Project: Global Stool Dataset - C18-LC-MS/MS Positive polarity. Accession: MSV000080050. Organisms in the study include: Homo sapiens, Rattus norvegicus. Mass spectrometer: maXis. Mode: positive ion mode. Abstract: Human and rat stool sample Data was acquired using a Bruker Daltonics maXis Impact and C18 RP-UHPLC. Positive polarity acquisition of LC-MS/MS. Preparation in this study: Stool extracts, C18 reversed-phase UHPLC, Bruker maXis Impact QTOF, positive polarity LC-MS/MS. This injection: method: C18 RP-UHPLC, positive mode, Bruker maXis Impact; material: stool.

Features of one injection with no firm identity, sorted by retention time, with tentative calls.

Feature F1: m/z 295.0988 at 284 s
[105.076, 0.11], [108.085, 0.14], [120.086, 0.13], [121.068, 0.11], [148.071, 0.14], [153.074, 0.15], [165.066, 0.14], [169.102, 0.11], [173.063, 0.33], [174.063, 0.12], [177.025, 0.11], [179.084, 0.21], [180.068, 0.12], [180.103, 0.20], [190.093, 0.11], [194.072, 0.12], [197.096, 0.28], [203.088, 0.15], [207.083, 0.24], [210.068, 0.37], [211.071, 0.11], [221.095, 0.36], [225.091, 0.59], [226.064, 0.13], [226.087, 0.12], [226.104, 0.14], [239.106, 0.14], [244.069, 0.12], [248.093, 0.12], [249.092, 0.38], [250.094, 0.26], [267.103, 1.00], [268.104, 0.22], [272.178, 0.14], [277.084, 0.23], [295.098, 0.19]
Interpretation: Best ion formula, uncertain: C18H15O4+. This scan alone may not settle the call.

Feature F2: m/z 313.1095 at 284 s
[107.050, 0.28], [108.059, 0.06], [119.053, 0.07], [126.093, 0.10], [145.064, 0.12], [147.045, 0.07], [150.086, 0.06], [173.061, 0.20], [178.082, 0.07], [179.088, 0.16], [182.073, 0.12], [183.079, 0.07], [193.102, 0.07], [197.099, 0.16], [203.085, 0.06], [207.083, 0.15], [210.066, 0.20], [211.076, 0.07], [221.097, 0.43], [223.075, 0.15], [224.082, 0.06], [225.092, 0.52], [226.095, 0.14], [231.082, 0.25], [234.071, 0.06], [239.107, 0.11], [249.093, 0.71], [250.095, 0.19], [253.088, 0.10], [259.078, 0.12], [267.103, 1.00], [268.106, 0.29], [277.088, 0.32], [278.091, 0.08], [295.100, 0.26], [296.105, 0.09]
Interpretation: Ion C18H17O5+, likely [M+H]+ of C18H16O5; structure open.
Annotated peaks: 107.050 C7H7O+; 145.064 C10H9O+; 147.045 C9H7O2+; 173.061 C11H9O2+; 183.079 C13H11O+; 193.102 C15H13+; 203.085 C16H11+; 211.076 C14H11O2+; 221.097 C16H13O+ (loss of C2H4O4); 223.075 C15H11O2+ (loss of C3H6O3); 225.092 C15H13O2+ (loss of C3H4O3); 231.082 C17H11O+ (loss of CH6O4); 239.107 C16H15O2+ (loss of C2H2O3); 267.103 C17H15O3+ (loss of CH2O2); 277.088 C18H13O3+ (loss of 2 H2O)

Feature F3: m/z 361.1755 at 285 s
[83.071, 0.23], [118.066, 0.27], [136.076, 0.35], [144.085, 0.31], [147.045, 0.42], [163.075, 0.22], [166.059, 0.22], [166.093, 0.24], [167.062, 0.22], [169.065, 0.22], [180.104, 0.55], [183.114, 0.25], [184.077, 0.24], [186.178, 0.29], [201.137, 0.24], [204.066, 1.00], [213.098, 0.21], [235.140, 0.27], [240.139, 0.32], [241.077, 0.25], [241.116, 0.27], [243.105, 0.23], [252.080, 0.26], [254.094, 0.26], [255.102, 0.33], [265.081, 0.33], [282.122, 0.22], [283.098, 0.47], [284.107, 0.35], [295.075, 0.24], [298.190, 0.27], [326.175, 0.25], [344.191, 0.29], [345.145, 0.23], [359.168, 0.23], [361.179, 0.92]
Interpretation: Low-mass fragments fit 136.076 C8H10NO+, 118.066 C8H8N+.

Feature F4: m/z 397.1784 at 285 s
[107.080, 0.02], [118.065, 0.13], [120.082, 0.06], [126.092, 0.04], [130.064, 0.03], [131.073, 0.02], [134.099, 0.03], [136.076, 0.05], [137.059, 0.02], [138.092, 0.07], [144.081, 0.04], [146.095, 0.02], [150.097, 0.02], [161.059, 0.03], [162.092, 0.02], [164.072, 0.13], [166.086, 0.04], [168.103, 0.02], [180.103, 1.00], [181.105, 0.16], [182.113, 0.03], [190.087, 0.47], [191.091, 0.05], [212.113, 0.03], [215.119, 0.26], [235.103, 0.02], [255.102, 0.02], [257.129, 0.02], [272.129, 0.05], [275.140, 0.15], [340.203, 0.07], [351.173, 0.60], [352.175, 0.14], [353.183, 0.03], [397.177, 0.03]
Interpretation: [M+H]+ of C22H24N2O5; a weak lead is Benazeprilat, O=C(O)CN1C(=O)C(NC(CCc2ccccc2)C(=O)O)CCc2ccccc21 or something close to it. This scan alone may not settle the call.
Chance of each structure for C22H24N2O5 [M+H]+: 0.56 Benazeprilat, O=C(O)CN1C(=O)C(NC(CCc2ccccc2)C(=O)O)CCc2ccccc21; 0.03 O=C(O)CN1Cc2ccccc2CC(NC(CCc2ccccc2)C(=O)O)C1=O; 0.03 CC1(NC(CCc2ccccc2)C(=O)O)Cc2ccccc2N(CC(=O)O)C1=O; 0.38 something else
Annotated peaks: 118.065 C8H8N+; 120.082 C8H10N+; 136.076 C8H10NO+; 138.092 C8H12NO+; 144.081 C10H10N+; 180.103 C10H14NO2+; 190.087 C11H12NO2+; 215.119 C13H15N2O+; 272.129 C16H18NO3+; 275.140 C15H19N2O3+; 397.177 C22H25N2O5+ precursor

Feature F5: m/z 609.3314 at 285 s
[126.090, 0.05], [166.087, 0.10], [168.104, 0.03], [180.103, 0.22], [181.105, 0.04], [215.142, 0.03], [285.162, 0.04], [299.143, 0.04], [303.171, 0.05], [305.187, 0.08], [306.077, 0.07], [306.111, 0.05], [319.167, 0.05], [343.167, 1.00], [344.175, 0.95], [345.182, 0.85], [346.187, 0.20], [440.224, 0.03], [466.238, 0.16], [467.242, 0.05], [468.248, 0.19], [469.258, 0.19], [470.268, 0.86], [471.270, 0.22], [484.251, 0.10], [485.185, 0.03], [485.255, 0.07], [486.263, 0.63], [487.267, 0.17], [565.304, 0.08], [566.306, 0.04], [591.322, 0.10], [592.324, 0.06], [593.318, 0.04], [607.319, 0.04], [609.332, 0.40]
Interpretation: Best ion formula, uncertain: C33H45N4O7+.
Annotated peaks: 126.090 C7H12NO+; 166.087 C9H12NO2+; 180.103 C10H14NO2+; 285.162 C22H21+; 299.143 C22H19O+; 306.077 C18H12NO4+; 306.111 C19H16NO3+; 343.167 C24H23O2+; 344.175 C22H22N3O+; 466.238 C31H32NO3+; 468.248 C26H34N3O5+; 469.258 C28H37O6+; 470.268 C31H36NO3+; 565.304 C31H41N4O6+ (loss of C2H4O); 609.332 C33H45N4O7+ precursor

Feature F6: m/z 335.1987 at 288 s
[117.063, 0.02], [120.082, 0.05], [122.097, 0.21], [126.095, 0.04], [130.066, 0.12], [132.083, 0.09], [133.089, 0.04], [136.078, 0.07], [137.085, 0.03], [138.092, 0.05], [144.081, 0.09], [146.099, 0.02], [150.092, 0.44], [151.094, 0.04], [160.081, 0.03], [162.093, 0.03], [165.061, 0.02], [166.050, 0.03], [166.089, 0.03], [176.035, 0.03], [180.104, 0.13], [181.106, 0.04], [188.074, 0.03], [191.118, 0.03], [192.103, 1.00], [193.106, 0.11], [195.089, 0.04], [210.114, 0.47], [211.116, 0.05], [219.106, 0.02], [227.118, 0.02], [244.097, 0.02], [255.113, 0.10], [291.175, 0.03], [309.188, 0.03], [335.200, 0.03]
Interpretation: Low-mass fragments fit 144.081 C10H10N+, 138.092 C8H12NO+, 130.066 C9H8N+, 122.097 C8H12N+.

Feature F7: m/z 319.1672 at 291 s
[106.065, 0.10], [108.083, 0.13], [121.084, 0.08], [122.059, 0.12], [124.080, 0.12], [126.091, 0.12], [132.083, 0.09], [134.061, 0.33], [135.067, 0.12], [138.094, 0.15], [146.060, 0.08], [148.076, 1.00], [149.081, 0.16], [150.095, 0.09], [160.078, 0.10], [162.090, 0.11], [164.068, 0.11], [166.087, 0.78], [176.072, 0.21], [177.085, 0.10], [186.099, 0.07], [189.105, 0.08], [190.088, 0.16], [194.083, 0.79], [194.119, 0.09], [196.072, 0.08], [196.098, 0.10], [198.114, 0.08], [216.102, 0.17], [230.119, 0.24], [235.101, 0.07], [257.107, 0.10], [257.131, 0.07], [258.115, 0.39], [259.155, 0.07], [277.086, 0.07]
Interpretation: Ion C17H23N2O4+, likely [M+H]+ of C17H22N2O4; structure open. This scan alone may not settle the call.
Chance of each structure for C17H22N2O4 [M+H]+: 0.10 CCc1c(Cc2[nH]c(C(=O)O)c(C)c2CC)[nH]c(C(=O)O)c1C; 0.90 something else
Annotated peaks: 106.065 C7H8N+; 122.059 C7H8NO+; 126.091 C7H12NO+; 134.061 C8H8NO+; 146.060 C9H8NO+; 148.076 C9H10NO+; 162.090 C10H12NO+; 166.087 C9H12NO2+; 196.098 C10H14NO3+; 216.102 C13H14NO2+

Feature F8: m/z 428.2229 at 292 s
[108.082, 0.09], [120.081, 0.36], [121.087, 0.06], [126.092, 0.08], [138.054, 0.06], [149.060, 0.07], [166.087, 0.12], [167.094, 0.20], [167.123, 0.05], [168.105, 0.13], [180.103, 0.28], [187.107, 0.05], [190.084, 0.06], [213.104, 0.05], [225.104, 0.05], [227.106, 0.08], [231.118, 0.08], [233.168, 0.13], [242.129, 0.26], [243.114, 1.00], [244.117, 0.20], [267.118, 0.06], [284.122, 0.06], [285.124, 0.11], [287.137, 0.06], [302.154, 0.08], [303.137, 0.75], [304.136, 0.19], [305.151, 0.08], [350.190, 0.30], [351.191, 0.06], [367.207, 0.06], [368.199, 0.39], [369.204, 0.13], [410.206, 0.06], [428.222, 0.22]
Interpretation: Neutral losses: C2H4O2 to 368.199. Low-mass fragments fit 126.092 C7H12NO+, 120.081 C8H10N+.

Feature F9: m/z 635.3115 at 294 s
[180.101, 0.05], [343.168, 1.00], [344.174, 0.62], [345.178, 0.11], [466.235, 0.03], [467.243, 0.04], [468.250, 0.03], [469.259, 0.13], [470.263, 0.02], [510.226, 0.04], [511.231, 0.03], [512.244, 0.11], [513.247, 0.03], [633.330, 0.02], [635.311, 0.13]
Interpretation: Best ion formula, uncertain: C34H43N4O8+.
Annotated peaks: 180.101 C10H14NO2+; 343.168 C24H23O2+; 344.174 C22H22N3O+; 512.244 C32H34NO5+; 635.311 C34H43N4O8+ precursor

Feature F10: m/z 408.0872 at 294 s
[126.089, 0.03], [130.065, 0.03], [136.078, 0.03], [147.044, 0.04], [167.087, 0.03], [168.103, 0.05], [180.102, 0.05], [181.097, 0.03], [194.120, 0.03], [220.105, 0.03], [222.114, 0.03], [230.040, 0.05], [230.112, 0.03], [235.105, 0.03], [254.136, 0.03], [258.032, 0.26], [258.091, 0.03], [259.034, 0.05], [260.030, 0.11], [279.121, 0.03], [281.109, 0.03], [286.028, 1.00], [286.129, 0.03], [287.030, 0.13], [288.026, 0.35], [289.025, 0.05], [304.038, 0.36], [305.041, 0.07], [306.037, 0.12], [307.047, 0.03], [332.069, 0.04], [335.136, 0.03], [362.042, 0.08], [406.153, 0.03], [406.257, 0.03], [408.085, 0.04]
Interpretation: Ion C19H19ClNO7+, likely [M+H]+ of C19H18ClNO7; structure open. Class: Benzene and substituted derivatives. This scan alone may not settle the call.
Chance of each structure for C19H18ClNO7 [M+H]+: 0.36 CCOC(=O)c1c(COCC(=O)O)nc(C)c(C(=O)O)c1-c1ccccc1Cl; 0.64 something else
Annotated peaks: 168.103 C9H14NO2+; 180.102 C10H14NO2+; 258.032 C14H9ClNO2+; 260.030 C10H11ClNO5+; 286.028 C15H9ClNO3+; 288.026 C11H11ClNO6+; 289.025 C15H10ClO4+; 304.038 C15H11ClNO4+; 306.037 C11H13ClNO7+; 332.069 C17H15ClNO4+ (loss of C2H4O3); 362.042 C17H13ClNO6+ (loss of C2H6O); 408.085 C19H19ClNO7+ precursor

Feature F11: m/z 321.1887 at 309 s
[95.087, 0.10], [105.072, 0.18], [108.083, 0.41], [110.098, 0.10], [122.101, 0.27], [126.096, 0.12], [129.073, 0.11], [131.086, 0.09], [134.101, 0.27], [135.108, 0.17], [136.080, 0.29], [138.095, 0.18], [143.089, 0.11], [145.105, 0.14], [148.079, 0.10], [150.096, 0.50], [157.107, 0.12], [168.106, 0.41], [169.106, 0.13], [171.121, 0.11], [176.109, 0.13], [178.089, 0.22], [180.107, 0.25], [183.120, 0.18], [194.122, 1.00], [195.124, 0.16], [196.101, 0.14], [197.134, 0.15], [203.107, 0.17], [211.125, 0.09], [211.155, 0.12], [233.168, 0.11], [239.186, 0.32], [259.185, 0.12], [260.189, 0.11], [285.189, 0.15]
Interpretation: Low-mass fragments fit 131.086 C10H11+.

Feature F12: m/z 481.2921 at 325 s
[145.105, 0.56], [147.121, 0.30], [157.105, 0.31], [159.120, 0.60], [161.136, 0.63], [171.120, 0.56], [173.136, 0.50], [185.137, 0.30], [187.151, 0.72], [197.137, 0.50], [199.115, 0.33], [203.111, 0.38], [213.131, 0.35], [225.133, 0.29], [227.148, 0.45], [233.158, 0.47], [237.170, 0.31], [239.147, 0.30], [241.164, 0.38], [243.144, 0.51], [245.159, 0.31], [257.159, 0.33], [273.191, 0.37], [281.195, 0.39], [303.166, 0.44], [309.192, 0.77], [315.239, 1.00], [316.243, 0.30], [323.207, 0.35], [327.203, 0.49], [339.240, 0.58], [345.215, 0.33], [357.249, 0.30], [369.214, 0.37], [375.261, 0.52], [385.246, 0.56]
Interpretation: Best ion formula, uncertain: C28H42NaO5+. Another ion of the same compound would help confirm this. Some main peaks are unassigned, so the spectrum may be mixed.

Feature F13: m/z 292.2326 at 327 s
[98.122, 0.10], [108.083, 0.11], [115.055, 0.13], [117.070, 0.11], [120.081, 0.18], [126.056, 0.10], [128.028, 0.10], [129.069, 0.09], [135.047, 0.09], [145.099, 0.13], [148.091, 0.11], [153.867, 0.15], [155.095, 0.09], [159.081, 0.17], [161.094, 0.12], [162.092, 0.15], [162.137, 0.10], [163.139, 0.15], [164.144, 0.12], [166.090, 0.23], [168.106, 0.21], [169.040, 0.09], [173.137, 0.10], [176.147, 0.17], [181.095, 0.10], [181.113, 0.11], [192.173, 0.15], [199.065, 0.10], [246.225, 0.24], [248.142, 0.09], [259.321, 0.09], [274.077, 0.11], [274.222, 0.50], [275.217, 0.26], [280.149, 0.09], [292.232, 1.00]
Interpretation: Neutral losses: H2O to 274.222, CH2O2 to 246.225.

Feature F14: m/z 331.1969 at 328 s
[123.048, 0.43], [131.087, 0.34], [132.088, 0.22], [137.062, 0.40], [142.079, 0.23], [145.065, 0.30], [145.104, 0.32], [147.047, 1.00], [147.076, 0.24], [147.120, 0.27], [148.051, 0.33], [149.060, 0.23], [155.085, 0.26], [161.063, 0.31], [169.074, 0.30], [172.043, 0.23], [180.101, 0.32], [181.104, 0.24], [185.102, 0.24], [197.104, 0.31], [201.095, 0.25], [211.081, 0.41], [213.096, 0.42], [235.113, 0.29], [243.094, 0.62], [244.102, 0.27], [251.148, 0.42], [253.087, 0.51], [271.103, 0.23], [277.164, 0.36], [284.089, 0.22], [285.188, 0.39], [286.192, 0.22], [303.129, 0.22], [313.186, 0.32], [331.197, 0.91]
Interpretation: Neutral losses: H2O to 313.186, 3 H2O to 277.164.

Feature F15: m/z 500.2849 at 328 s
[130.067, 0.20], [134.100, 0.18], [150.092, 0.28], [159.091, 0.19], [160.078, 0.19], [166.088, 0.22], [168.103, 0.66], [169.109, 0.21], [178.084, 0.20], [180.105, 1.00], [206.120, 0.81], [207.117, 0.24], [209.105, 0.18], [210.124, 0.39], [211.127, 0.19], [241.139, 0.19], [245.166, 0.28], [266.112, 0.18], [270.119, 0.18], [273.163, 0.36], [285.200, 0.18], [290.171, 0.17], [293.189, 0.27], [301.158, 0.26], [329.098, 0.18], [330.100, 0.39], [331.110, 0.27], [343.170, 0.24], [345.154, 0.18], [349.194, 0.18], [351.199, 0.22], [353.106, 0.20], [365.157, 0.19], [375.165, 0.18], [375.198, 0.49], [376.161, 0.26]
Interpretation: Low-mass fragments fit 159.091 C10H11N2+, 150.092 C9H12NO+.

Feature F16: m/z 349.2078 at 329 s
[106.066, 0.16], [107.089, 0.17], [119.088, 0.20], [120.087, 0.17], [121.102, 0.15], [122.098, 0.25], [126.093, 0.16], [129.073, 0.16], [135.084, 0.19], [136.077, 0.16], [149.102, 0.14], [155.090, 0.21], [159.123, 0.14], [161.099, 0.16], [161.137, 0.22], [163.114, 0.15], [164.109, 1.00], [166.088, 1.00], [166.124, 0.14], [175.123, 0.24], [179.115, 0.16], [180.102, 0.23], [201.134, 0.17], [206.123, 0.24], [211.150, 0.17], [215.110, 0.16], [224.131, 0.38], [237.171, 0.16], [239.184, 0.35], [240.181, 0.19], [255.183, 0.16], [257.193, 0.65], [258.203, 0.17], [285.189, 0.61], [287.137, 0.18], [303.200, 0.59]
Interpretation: Low-mass fragments fit 159.123 C6H15N4O+, 121.102 C9H13+.
